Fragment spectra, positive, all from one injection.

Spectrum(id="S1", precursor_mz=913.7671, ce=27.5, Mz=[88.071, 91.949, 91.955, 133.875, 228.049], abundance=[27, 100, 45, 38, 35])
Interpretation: Tentative composition C57H102NO7+. The selected precursor is its M+1 isotope peak. Elutes at 19.5 min.

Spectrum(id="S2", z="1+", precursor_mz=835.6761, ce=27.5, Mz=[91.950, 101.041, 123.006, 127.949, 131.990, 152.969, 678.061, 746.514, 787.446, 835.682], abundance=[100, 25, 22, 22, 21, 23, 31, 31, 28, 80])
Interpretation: Tentative composition C52H92NaO6+. This ion alone may not settle the call. Much of the strong signal is not assigned to this ion. Elutes at 19.5 min.

Spectrum(id="S3", z="1+", precursor_mz=975.7380, ce=27.5, Mz=[69.070, 79.055, 81.070, 91.055, 91.951, 93.071, 95.086, 105.071, 107.086, 109.102, 117.071, 119.086, 121.102, 133.102, 337.273, 351.232, 625.523, 643.474, 645.487, 647.503, 649.529, 651.536, 669.488, 671.500, 673.521, 693.481, 695.505, 975.744], abundance=[2, 5, 7, 6, 13, 5, 6, 4, 3, 4, 2, 4, 4, 3, 2, 4, 6, 3, 8, 18, 2, 3, 10, 10, 7, 2, 12, 100], assignment=["C5H9+", "C6H7+", "C6H9+", "C7H7+", "", "C7H9+", "C7H11+", "C8H9+", "C8H11+", "C8H13+", "C9H9+", "C9H11+", "C9H13+", "C10H13+", "", "", "", "", "", "", "C45H70NaO+", "", "", "C43H68NaO4+", "", "", "", "precursor"])
Interpretation: Tentative composition C63H100NaO6+. Elutes at 19.5 min.

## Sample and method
Organism: Mus musculus
Mass spectrometer: Thermo Q Exactive Orbitrap
Treatment: dimethyl fumarate
Material: blood plasma
Medium: control diet
Sample metadata: diet: ctrl; sample source: Plasma
Study: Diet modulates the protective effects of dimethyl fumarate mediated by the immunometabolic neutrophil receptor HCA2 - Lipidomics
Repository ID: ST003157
